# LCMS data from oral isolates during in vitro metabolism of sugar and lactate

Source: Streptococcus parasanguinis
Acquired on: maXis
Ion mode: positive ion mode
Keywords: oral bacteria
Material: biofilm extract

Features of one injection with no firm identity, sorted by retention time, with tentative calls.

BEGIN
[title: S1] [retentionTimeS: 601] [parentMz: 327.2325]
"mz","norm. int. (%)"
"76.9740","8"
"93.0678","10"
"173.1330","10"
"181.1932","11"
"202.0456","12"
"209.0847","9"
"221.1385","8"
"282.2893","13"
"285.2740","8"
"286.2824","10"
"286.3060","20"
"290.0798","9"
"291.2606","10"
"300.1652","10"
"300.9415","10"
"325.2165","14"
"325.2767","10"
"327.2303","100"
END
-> Composition C20H32NaO2+; not identified further. Another ion of the same compound would help confirm this.

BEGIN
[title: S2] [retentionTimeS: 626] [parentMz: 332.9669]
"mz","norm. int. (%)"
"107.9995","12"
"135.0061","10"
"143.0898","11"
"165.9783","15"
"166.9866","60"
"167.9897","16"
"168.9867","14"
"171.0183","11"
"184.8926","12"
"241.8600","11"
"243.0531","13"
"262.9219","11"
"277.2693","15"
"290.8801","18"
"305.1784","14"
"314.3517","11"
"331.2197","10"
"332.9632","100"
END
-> Likely inorganic or metal-containing ion. This scan alone may not settle the call. Estimated probability 0.65.

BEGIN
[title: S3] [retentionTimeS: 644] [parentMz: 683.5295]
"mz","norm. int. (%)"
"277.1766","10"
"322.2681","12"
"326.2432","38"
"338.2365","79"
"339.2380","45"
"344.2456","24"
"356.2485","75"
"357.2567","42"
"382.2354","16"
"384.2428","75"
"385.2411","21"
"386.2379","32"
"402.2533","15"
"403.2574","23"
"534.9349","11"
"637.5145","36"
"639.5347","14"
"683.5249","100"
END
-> Mass differences fit CO2 to 639.5347, CH2O2 to 637.5145.

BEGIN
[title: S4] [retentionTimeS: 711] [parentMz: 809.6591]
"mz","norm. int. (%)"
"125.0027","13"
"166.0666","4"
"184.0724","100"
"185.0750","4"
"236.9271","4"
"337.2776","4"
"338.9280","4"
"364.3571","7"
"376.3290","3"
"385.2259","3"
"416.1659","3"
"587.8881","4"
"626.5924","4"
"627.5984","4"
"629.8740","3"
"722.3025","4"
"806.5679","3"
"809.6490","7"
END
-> C47H90N2O6P+; most likely C47H89N2O6P as [M+H]+. No structure assigned. Estimated probability 0.75.
Peak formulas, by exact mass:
- 166.0666 C12H8N+
- 184.0724 C5H15NO4P+
- 364.3571 C24H46NO+
- 809.6490 precursor

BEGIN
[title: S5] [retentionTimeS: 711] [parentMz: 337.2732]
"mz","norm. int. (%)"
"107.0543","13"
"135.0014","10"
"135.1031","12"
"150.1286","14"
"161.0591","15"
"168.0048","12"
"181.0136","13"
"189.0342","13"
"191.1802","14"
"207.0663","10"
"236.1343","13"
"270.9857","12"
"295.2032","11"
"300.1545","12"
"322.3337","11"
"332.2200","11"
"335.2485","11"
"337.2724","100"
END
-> Composition C19H38NaO3+; not identified further. Another ion of the same compound would help confirm this.

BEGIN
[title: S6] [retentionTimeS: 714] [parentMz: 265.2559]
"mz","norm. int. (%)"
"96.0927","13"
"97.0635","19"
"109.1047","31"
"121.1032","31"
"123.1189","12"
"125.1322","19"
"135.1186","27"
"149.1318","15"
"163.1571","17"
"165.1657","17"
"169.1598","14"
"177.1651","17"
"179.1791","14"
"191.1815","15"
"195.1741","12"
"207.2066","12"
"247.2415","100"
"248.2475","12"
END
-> Tentative composition C18H33O+. Estimated probability 0.84.
Peak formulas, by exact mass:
- 97.0635 C6H9O+
- 125.1322 C9H17+
- 149.1318 C11H17+
- 169.1598 C11H21O+
- 177.1651 C13H21+
- 179.1791 C13H23+
- 195.1741 C13H23O+
- 247.2415 C18H31+

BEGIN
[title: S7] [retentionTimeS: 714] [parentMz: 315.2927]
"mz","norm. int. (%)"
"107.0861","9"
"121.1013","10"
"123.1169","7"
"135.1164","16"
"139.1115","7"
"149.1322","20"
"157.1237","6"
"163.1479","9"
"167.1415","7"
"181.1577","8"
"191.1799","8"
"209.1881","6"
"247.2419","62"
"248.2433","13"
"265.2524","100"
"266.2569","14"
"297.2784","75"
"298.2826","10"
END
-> [M+H]+ of C19H38O3; a weak lead is methyl 11-hydroxyoctadecanoate, CCCCCCCC(O)CCCCCCCCCC(=O)OC or something close to it. Likely class: Fatty Acyls. Estimated probability 0.53.
Peak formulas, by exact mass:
- 107.0861 C8H11+
- 121.1013 C9H13+
- 123.1169 C9H15+
- 135.1164 C10H15+
- 139.1115 C9H15O+
- 149.1322 C11H17+
- 157.1237 C9H17O2+
- 163.1479 C12H19+
- 167.1415 C11H19O+
- 247.2419 C18H31+
- 265.2524 C18H33O+
- 297.2784 C19H37O2+
Possible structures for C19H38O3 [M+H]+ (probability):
- 0.15 methyl 10-hydroxyoctadecanoate, CCCCCCCCC(O)CCCCCCCCC(=O)OC
- 0.11 methyl 11-hydroxyoctadecanoate, CCCCCCCC(O)CCCCCCCCCC(=O)OC
- 0.09 Methyl 12-hydroxyoctadecanoate, CCCCCCC(O)CCCCCCCCCCC(=O)OC
- 0.09 methyl 13-hydroxyoctadecanoate, CCCCCC(O)CCCCCCCCCCCC(=O)OC
- 0.09 methyl (9R)-9-hydroxyoctadecanoate, CCCCCCCCCC(O)CCCCCCCC(=O)OC
- 0.47 not listed

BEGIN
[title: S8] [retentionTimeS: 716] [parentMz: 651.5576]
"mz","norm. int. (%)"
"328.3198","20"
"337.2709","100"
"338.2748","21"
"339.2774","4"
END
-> Tentative composition C38H76NaO6+. This scan alone may not settle the call. Estimated probability 0.89.

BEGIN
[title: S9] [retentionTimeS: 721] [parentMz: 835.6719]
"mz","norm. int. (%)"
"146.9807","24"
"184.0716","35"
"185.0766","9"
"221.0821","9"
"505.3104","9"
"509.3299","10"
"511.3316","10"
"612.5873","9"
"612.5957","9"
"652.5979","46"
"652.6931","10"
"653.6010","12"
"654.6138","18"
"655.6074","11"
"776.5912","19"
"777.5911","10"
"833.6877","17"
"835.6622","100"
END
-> Tentatively the lipid SM 44:4;O3 (C49H93N2O7P, [M+H-H2O]+).

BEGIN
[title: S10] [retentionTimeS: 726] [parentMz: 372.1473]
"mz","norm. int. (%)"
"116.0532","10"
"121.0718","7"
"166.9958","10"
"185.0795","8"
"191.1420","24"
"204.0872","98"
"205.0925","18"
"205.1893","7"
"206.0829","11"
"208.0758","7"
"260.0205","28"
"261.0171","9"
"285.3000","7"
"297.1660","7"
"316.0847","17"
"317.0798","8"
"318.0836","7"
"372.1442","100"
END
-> Mass differences fit C4H8 to 316.0847. Formula candidates: C17H26NO6S+ (69% of fragment height).

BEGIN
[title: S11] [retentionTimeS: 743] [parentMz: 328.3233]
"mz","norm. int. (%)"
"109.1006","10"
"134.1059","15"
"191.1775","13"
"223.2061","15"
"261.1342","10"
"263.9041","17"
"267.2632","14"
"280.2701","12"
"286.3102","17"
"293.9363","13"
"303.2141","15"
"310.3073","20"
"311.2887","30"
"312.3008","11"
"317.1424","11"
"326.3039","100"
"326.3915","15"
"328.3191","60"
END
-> Composition C20H42NO2+; not identified further.

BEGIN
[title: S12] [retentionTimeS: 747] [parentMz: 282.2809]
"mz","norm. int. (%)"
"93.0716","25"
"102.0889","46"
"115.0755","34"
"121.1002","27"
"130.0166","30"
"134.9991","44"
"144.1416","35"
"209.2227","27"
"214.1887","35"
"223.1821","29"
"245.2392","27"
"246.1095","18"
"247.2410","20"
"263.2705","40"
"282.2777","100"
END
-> Tentative composition C18H36NO+. This scan alone may not settle the call. Much of the strong signal is not assigned to this ion.

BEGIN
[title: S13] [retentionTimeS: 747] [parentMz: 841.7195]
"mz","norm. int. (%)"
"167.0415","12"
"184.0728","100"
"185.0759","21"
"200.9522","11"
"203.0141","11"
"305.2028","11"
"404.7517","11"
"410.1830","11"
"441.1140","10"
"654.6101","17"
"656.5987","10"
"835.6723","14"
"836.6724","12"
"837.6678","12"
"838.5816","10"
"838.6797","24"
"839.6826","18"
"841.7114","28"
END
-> Likely the lipid SM 44:2;O2 (C49H97N2O6P, [M+H]+).

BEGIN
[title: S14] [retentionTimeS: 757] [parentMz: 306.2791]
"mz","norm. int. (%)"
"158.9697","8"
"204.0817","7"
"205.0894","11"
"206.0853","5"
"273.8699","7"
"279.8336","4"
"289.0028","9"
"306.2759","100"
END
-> Composition C18H37NNaO+; not identified further. Another ion of the same compound would help confirm this.

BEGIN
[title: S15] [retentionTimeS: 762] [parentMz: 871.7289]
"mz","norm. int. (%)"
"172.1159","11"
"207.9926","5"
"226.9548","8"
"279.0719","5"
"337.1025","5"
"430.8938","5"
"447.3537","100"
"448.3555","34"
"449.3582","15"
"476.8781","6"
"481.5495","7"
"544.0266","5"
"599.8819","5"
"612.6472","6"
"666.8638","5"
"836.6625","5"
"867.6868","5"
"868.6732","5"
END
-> Tentative composition C50H96N4NaO6+. Another ion of the same compound would help confirm this. Estimated probability 0.69.
Peak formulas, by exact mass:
- 481.5495 C32H69N2+

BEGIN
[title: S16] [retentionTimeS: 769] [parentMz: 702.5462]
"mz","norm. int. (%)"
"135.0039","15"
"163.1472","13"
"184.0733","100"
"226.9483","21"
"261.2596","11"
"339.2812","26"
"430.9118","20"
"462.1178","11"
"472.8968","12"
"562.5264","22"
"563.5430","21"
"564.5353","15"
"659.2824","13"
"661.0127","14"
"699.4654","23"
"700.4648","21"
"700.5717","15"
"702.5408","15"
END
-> Tentative composition C39H77NO7P+. Likely class: Glycerophospholipids. Estimated probability 0.58.
Peak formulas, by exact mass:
- 163.1472 C12H19+
- 261.2596 C19H33+
- 562.5264 C33H73NO3P+
- 563.5430 C37H71O3+
- 564.5353 C36H70NO3+
- 702.5408 precursor

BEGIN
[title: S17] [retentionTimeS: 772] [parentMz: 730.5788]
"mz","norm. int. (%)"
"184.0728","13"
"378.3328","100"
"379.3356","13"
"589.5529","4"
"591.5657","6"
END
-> Tentative composition C41H81NO7P+.
Peak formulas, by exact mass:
- 184.0728 C5H15NO4P+
- 378.3328 C24H44NO2+

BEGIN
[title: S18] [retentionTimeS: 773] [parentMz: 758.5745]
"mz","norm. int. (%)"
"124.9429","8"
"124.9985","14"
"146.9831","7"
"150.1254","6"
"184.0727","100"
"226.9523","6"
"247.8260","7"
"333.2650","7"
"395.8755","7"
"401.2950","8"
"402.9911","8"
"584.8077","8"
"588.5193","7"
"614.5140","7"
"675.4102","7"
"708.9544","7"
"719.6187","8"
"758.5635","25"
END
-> C42H81NO8P+; most likely C42H80NO8P as [M+H]+. No structure assigned. Likely class: Glycerophospholipids. Estimated probability 0.80.
Peak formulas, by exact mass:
- 124.9985 C2H6O4P+
- 146.9831 C4H4O4P+
- 184.0727 C5H15NO4P+
- 333.2650 C18H37O5+
- 614.5140 C39H68NO4+
- 758.5635 precursor

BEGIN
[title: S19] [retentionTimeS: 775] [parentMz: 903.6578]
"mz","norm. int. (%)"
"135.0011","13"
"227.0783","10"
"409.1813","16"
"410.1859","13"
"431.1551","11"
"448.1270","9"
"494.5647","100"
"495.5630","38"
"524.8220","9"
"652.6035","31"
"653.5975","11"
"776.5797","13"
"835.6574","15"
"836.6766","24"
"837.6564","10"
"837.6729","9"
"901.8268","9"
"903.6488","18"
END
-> Tentative composition C50H93N2NaO8P+. Another ion of the same compound would help confirm this. Estimated probability 0.54.
Peak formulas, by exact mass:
- 494.5647 C34H72N+
- 495.5630 C33H71N2+
- 903.6488 precursor

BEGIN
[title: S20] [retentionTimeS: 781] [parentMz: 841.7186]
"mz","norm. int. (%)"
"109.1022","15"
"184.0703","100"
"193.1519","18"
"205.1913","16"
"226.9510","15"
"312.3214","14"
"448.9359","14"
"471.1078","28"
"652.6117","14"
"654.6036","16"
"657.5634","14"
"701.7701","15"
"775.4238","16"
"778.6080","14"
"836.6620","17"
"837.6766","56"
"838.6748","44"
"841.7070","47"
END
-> Tentative composition C49H98N2O6P+. This scan alone may not settle the call. Much of the strong signal is not assigned to this ion.

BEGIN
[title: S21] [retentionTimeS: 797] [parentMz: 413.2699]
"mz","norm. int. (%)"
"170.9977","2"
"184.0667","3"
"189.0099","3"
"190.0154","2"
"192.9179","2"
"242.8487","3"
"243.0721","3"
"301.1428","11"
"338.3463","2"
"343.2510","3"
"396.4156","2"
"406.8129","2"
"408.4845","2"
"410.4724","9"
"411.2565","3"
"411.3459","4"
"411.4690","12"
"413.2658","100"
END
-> Tentative composition C24H38NaO4+. This scan alone may not settle the call.

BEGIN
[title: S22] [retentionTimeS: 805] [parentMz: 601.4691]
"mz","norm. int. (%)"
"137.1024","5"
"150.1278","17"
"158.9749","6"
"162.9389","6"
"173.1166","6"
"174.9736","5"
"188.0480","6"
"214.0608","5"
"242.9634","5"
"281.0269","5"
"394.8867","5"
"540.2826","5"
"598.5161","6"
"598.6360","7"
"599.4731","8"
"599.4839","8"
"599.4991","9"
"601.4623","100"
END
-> Not annotated.

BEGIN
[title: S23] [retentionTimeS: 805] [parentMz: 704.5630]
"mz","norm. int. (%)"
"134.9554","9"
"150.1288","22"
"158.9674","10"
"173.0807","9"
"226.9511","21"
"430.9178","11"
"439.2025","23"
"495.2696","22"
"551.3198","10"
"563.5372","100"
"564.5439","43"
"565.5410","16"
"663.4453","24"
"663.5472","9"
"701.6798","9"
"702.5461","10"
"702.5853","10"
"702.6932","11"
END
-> Tentatively the lipid LPE 34:1 (C39H78NO7P, [M+H]+). Estimated probability 0.65.
Peak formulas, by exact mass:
- 150.1288 C10H16N+
- 158.9674 CH4O7P+
- 173.0807 C8H13O4+
- 563.5372 C37H71O3+

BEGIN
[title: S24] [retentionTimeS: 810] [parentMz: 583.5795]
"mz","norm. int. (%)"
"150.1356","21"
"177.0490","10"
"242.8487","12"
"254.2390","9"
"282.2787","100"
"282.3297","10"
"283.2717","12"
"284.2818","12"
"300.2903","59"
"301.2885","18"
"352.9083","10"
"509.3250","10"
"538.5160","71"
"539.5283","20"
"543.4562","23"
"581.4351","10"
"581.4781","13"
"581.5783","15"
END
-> Mass differences fit C2H7N to 538.5160. Formula candidates: C36H75N2O3+ (55% of fragment height).

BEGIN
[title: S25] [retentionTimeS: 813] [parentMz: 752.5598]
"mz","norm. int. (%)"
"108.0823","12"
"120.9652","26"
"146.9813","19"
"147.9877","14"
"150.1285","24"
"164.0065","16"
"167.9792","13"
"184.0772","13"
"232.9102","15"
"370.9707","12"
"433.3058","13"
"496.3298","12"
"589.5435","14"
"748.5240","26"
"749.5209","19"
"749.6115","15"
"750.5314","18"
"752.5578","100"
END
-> Tentative composition C41H80NNaO7P+. Another ion of the same compound would help confirm this.
